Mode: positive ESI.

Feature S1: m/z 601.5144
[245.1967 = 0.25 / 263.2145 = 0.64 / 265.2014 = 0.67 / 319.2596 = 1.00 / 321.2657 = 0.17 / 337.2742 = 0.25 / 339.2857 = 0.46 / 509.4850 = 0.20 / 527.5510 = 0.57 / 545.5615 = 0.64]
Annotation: Tentative composition C39H69O4+. This scan alone may not settle the call. Some main peaks are unassigned, so the spectrum may be mixed. RT = 4202 s

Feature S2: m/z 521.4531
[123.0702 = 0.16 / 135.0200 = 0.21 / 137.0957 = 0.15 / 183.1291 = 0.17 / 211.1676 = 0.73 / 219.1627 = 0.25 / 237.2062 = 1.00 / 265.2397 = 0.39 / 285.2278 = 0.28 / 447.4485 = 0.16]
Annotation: The ion is C33H61O4+. This scan alone may not settle the call. Some main peaks are unassigned, so the spectrum may be mixed. RT = 4124 s

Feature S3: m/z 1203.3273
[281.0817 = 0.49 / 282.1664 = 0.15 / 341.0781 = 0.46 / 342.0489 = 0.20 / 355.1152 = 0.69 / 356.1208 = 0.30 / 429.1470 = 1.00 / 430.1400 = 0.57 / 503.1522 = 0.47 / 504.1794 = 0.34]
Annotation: Reads as siloxane background ion. This scan alone may not settle the call. RT = 4128 s

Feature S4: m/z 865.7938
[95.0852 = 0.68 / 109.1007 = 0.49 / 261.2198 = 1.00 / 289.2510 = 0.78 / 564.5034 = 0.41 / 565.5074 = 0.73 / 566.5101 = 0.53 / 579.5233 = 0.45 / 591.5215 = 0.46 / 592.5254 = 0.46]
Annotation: Tentative composition C53H105N2O6+. This ion alone may not settle the call. RT = 4215 s.
Peak assignments: 592.5254 C37H70NO4+ | 591.5215 C37H69NO4+• | 566.5101 C35H68NO4+ | 289.2510 C20H33O+ | 261.2198 C18H29O+ | 109.1007 C8H13+ | 95.0852 C7H11+

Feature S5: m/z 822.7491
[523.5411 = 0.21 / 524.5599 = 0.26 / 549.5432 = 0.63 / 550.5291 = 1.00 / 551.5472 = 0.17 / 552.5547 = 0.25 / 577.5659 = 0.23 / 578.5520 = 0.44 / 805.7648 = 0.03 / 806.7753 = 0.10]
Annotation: Tentative composition C51H100NO6+. RT = 4182 s.
Peak assignments: 523.5411 C35H71O2+

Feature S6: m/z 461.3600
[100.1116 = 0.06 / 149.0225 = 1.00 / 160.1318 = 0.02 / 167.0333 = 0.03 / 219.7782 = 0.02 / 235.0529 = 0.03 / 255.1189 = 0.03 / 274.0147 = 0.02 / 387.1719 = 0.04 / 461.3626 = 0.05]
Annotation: Likely formula C29H48O4 ([M+H]+, ion C29H49O4+). Class: Benzene and substituted derivatives. RT = 4112 s.
Peak assignments: 461.3626 precursor | 149.0225 C8H5O3+
Candidates for C29H48O4 [M+H]+, with the chance of each: 0.16 1-O-decyl 2-O-undecyl benzene-1,2-dicarboxylate, CCCCCCCCCCCOC(=O)c1ccccc1C(=O)OCCCCCCCCCC | 0.10 2-henicosoxycarbonylbenzoic acid, CCCCCCCCCCCCCCCCCCCCCOC(=O)c1ccccc1C(=O)O | 0.03 2-O-heptan-2-yl 1-O-tetradecyl benzene-1,2-dicarboxylate, CCCCCCCCCCCCCCOC(=O)c1ccccc1C(=O)OC(C)CCCCC | 0.71 not listed

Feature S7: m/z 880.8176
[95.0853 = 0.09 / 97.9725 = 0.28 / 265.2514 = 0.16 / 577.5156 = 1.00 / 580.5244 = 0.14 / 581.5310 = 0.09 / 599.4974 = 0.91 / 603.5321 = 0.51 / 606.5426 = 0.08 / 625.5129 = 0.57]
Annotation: Small ions: 95.0853 C7H11+. No formula scored well. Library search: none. RT = 4230 s

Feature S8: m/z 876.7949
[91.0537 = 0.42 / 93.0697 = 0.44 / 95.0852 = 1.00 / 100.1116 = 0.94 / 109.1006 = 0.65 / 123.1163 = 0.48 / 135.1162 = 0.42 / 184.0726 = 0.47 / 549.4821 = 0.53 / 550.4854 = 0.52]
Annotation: Small ions: 135.1162 C10H15+, 123.1163 C9H15+, 109.1006 C8H13+, 100.1116 C6H14N+, 95.0852 C7H11+, 93.0697 C7H9+, 91.0537 C7H7+. Often a marker: 91.0537 (benzyl or tropylium); isomers are possible. No formula scored well. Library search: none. RT = 4123 s

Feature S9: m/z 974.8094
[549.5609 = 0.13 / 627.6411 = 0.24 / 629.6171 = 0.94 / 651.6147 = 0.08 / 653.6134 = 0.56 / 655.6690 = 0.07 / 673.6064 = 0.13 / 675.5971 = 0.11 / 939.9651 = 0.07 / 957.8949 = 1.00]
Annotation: Tentative composition C63H108NO6+. RT = 4177 s

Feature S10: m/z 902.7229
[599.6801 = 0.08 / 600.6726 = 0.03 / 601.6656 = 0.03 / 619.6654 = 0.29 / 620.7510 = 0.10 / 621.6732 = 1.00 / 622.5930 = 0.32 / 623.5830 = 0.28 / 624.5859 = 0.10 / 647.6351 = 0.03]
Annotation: Tentative composition C57H98NaO6+. What was isolated is the M+1 isotope of that ion. RT = 4109 s

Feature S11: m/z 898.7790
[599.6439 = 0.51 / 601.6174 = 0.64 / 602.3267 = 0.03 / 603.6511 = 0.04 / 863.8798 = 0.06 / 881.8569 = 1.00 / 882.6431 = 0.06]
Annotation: Tentative composition C57H104NO6+. This scan alone may not settle the call. RT = 4147 s

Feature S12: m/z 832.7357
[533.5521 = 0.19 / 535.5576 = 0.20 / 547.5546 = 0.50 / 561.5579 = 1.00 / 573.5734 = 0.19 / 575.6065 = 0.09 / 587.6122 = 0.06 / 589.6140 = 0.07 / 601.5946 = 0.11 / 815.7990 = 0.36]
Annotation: Tentative composition C52H98NO6+. This scan alone may not settle the call. RT = 4098 s

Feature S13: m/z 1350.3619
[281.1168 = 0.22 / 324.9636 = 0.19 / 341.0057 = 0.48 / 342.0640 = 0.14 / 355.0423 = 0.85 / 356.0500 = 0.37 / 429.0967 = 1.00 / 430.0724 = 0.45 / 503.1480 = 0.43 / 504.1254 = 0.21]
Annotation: Reads as siloxane background ion. This scan alone may not settle the call. RT = 4192 s

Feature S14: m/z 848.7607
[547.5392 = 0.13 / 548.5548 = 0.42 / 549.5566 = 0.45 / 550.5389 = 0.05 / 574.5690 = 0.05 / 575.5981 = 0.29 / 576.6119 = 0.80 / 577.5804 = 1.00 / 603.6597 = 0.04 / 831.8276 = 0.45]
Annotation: The ion is C53H102NO6+. This scan alone may not settle the call. RT = 4128 s

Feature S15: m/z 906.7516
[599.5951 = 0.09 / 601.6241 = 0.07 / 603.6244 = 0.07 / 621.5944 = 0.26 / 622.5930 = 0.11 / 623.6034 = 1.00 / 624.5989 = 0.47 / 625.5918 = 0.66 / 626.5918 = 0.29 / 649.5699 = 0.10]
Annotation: Tentative composition C58H100NO6+. This scan alone may not settle the call. RT = 4212 s

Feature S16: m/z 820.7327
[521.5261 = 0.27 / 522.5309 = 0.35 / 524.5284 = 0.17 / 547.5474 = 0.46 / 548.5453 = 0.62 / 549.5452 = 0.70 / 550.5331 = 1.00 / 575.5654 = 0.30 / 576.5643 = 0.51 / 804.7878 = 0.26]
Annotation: The ion is C51H98NO6+. This scan alone may not settle the call. RT = 4131 s

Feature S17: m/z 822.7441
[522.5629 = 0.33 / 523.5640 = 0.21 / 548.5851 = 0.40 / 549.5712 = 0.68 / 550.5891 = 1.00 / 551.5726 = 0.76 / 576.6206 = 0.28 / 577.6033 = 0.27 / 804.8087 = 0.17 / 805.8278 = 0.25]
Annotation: Tentative composition C51H98NO6+. What was isolated is the M+2 isotope of that ion. RT = 4122 s

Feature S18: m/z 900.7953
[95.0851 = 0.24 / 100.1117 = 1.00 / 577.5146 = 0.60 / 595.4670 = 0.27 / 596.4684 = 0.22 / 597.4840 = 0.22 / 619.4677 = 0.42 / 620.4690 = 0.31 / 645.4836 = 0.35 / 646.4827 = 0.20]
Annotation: Tentative composition C57H106NO6+. RT = 4070 s.
Peak assignments: 577.5146 C37H69O4+ | 95.0851 C7H11+

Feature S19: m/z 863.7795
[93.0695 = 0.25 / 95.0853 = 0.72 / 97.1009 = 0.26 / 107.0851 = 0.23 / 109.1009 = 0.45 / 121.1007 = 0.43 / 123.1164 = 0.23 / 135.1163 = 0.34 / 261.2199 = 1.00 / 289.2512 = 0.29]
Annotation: Small ions: 135.1163 C10H15+, 123.1164 C9H15+, 121.1007 C9H13+, 109.1009 C8H13+, 107.0851 C8H11+, 97.1009 C7H13+, 95.0853 C7H11+, 93.0695 C7H9+. No formula scored well. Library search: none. RT = 4169 s

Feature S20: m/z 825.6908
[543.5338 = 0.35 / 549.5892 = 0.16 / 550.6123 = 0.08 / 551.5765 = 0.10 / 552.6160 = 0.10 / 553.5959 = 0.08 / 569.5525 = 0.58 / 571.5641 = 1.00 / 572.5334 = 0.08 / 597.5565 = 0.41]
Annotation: Likely formula C51H94O6 ([M+Na]+, ion C51H94NaO6+). Class: Glycerolipids. This scan alone may not settle the call. RT = 4126 s.
Peak assignments: 571.5641 C36H75O4+ | 551.5765 C37H75O2+ | 543.5338 C34H71O4+

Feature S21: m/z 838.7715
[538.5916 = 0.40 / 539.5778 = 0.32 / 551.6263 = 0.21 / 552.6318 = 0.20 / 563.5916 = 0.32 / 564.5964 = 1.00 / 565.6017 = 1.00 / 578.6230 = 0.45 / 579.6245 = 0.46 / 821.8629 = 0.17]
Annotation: The ion is C52H102NO6+. What was isolated is the M+2 isotope of that ion. RT = 4211 s

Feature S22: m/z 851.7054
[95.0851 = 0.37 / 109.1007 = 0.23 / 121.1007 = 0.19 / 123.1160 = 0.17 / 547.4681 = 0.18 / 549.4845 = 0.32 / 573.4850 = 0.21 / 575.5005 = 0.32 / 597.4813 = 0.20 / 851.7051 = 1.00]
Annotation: Likely formula C53H96O6 ([M+Na]+, ion C53H96NaO6+). Class: Glycerolipids. RT = 4139 s.
Peak assignments: 851.7051 precursor | 597.4813 C37H66NaO4+ | 123.1160 C9H15+ | 121.1007 C9H13+ | 109.1007 C8H13+ | 95.0851 C7H11+

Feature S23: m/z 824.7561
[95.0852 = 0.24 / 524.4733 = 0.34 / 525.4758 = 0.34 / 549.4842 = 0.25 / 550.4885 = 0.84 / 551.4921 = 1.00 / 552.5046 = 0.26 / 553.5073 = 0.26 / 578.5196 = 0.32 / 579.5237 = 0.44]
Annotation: Tentative composition C51H100NO6+. What was isolated is the M+2 isotope of that ion. RT = 4173 s

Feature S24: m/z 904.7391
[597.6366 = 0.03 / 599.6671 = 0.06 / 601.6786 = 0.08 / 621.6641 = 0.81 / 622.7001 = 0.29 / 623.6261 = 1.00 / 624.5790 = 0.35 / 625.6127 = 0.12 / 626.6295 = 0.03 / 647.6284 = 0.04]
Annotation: Tentative composition C57H100NaO6+. What was isolated is the M+1 isotope of that ion. RT = 4160 s

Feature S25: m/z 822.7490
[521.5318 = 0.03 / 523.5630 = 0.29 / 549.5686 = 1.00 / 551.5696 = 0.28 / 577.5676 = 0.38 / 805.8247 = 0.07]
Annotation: Tentative composition C51H100NO6+. This scan alone may not settle the call. RT = 4191 s

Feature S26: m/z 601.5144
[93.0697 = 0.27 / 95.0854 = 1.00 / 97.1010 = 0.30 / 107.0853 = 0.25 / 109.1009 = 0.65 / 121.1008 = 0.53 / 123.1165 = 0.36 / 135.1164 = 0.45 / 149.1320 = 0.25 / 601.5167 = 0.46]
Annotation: Likely formula C39H70O5 ([M+H-H2O]+, ion C39H69O4+). RT = 4142 s.
Peak assignments: 601.5167 precursor | 149.1320 C11H17+ | 135.1164 C10H15+ | 123.1165 C9H15+ | 121.1008 C9H13+ | 109.1009 C8H13+ | 107.0853 C8H11+ | 97.1010 C7H13+ | 95.0854 C7H11+ | 93.0697 C7H9+

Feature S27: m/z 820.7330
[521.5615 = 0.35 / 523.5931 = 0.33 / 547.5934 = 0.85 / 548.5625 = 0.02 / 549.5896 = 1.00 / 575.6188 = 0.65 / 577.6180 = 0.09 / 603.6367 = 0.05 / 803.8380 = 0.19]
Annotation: The ion is C51H98NO6+. This scan alone may not settle the call. RT = 4133 s

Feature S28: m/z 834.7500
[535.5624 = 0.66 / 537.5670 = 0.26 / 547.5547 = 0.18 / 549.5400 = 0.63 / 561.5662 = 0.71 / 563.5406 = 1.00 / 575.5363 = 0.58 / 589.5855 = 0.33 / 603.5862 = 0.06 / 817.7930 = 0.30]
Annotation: The ion is C52H100NO6+. This scan alone may not settle the call. RT = 4153 s

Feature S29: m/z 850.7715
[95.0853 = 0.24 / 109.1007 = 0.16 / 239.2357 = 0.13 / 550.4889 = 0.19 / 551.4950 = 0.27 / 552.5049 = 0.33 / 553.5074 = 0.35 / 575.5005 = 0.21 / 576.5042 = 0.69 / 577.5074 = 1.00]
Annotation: Tentative composition C53H102NO6+. Class: Glycerolipids. What was isolated is the M+2 isotope of that ion. RT = 4204 s

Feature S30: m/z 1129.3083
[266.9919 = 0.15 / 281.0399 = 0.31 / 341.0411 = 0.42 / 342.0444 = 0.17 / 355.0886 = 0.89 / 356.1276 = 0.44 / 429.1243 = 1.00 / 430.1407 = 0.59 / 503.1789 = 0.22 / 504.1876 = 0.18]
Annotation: Reads as siloxane background ion. This scan alone may not settle the call. RT = 4086 s

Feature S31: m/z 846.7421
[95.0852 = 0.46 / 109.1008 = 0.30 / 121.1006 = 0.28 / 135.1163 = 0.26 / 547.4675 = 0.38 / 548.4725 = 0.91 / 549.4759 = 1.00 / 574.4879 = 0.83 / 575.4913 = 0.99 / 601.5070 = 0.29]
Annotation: Tentative composition C53H98NO6+. Class: Glycerolipids. What was isolated is the M+2 isotope of that ion. RT = 4082 s

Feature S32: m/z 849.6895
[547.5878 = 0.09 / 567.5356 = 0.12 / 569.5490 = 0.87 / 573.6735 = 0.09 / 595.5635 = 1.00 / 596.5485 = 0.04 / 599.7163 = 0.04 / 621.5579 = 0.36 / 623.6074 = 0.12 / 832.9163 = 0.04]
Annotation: Tentative composition C53H94NaO6+. RT = 4083 s.
Peak assignments: 595.5635 C38H75O4+ | 569.5490 C36H73O4+ | 567.5356 C36H71O4+

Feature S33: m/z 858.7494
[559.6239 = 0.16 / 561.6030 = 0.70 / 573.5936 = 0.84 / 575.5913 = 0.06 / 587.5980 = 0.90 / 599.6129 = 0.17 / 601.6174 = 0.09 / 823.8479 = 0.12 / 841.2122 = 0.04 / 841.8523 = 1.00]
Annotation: The ion is C54H100NO6+. This scan alone may not settle the call. RT = 4107 s

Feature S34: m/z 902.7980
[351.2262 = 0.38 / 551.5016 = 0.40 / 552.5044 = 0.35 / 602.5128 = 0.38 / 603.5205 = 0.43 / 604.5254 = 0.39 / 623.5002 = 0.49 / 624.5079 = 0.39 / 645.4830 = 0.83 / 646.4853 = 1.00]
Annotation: No formula scored well. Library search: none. RT = 4167 s

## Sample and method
Species: Mus musculus
Instrument: LTQ Orbitrap Velos Pro
Study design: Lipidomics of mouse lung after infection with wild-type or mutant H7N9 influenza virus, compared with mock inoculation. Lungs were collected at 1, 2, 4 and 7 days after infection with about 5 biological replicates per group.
Sample metadata: time: 2 days; method: lipidomics LC-MS/MS positive mode, LTQ Orbitrap Velos Pro; material: lung
Dataset: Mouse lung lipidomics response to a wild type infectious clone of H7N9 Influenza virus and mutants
